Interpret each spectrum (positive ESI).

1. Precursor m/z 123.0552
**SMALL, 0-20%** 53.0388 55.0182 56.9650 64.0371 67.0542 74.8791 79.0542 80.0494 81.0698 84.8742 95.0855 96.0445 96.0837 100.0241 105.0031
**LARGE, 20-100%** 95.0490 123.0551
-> Ion formula C6H7N2O+; adduct and structure open. tR 224 s.

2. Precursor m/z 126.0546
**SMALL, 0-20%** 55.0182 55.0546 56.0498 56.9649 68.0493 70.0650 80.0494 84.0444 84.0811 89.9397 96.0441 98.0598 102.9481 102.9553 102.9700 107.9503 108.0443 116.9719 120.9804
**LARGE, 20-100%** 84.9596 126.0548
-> Ion formula C6H8NO2+; adduct and structure open. tR 224 s.

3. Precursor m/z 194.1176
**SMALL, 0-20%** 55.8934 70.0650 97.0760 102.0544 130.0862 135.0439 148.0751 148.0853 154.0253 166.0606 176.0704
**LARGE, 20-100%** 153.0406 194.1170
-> Ion formula probably C11H16NO2+. tR 225 s.

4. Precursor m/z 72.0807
**SMALL, 0-20%** 53.0389 56.0497 [C3H6N+ loss of CH4]
**LARGE, 20-100%** 55.0545 [C4H7+ loss of NH3] 57.0575 72.0807 [C4H10N+ (precursor)]
-> Ion formula C4H10N+; adduct and structure open. (p = 1.00). tR 226 s.

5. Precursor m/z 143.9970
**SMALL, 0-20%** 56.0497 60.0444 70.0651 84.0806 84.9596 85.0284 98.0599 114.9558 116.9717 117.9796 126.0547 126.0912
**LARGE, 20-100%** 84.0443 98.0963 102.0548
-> Unassigned. tR 228 s.

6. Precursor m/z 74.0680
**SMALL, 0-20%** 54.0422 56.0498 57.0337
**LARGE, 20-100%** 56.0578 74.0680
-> Ion formula C4H9O+; adduct and structure open. What was isolated is the M+1 isotope of that ion. tR 228 s.

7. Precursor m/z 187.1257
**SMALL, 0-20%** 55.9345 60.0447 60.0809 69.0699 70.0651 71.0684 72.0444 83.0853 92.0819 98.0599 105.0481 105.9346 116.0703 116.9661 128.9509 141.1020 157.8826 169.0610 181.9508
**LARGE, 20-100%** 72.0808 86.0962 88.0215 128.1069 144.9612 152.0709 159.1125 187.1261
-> Ion formula probably C9H19N2S+. A better scan would help confirm this. tR 229 s.

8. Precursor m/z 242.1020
**SMALL, 0-20%** 51.9031 100.0755 [C5H10NO+] 101.0597 [C5H9O2+] 154.0861 [C8H12NO2+ loss of C3H4O3]
**LARGE, 20-100%** 196.0963 [C10H14NO3+ loss of CH2O2] 214.1065 [C10H16NO4+ loss of CO] 224.0903 242.1025 [C11H16NO5+ (precursor)]
-> Ion formula C11H16NO5+; adduct and structure open. (p = 1.00). tR 229 s.

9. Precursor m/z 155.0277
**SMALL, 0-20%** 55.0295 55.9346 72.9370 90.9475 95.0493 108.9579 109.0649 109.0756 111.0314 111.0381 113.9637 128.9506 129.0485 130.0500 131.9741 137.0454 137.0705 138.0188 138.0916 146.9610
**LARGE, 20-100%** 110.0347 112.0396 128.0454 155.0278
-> Low-mass fragments fit 95.0493 C6H7O+, 55.0295 C2H3N2+. tR 229 s.

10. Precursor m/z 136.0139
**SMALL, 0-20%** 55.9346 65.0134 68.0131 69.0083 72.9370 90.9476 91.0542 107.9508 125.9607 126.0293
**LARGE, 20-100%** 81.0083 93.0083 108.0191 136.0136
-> Mass differences fit CO to 108.0191, HNCO to 93.0083. Low-mass fragments fit 108.0191 C4H2N3O+, 68.0131 C3H2NO+. tR 230 s.

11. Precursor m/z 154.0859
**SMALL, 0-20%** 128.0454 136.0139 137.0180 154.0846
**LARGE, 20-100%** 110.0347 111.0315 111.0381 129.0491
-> Ion formula probably C8H12NO2+. tR 230 s.

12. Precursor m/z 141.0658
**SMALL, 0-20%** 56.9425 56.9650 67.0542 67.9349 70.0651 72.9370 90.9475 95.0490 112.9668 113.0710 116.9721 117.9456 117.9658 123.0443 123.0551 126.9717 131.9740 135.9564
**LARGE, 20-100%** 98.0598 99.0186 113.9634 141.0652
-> Ion formula probably C6H9N2O2+. tR 231 s.

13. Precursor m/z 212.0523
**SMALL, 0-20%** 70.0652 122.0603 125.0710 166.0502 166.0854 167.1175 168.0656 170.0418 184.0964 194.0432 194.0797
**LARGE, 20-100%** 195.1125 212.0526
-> Ion formula C7H11NNaO5+; adduct and structure open. tR 231 s.

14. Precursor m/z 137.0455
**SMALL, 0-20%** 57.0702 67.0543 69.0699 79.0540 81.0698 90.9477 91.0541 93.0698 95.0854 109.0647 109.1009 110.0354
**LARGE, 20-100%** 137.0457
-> Likely formula C5H4N4O ([M+H]+, ion C5H5N4O+). tR 231 s.

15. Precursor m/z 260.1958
**SMALL, 0-20%** 70.0652 [C4H8N+] 85.0840 86.0962 [C5H12N+] 87.0440 [C4H7O2+] 101.1072 [C5H13N2+] 114.0543 [C5H8NO2+] 116.0706 130.0861 [C6H12NO2+] 132.0657 146.0926 [C5H12N3O2+] 196.1158 200.0907 213.1228 242.1144 242.1371 242.1845
**LARGE, 20-100%** 84.0806 [C5H10N+] 129.1020 [C6H13N2O+] 147.1127 [C6H15N2O2+] 214.1178 243.1698 [C12H23N2O3+ loss of NH3] 260.1958 [C12H26N3O3+ (precursor)]
-> [M+H]+ of C12H25N3O3; a weak lead is H-Lys-Leu-OH, CC(C)CC(NC(=O)C(N)CCCCN)C(=O)O or something close to it. A better scan would help confirm this. (p = 0.51). tR 232 s.
Candidates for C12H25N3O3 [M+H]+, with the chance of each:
  51% H-Lys-Leu-OH, CC(C)CC(NC(=O)C(N)CCCCN)C(=O)O
  3% Lysyl-Isoleucine, CCC(C)C(NC(=O)C(N)CCCCN)C(=O)O
  46% other

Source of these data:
Sample origin: Homo sapiens
Treatment: vegan diet
Extract: wet
Method: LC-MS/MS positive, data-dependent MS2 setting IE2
Material: stool
Project: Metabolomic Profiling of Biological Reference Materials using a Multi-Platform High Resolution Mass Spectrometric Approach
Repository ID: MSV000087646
